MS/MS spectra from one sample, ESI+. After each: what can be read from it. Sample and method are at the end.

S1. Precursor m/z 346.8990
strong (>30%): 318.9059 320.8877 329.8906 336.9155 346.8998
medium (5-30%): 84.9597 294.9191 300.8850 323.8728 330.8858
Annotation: Likely inorganic or metal-containing ion. tR 23 s.

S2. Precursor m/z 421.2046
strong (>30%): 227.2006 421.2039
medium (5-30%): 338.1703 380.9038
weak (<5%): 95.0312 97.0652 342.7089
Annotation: Likely formula C17H34O10 ([M+Na]+, ion C17H34NaO10+). This ion alone may not settle the call. tR 24 s.
Assigned peaks: 97.0652 C6H9O+ | 227.2006 C14H27O2+ (loss of C3H7NaO8) | 421.2039 C17H34NaO10+ precursor

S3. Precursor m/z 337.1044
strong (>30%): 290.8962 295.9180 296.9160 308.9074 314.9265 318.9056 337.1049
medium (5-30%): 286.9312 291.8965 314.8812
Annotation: Ion formula C18H18NaO5+; adduct and structure open. This ion alone may not settle the call. Much of the strong signal is not assigned to this ion. tR 22 s.

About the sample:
Acquired on: Q Exactive
Study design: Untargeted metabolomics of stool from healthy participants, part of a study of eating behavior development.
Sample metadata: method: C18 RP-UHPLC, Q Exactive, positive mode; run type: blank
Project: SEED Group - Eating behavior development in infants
Keywords: Metabolomics
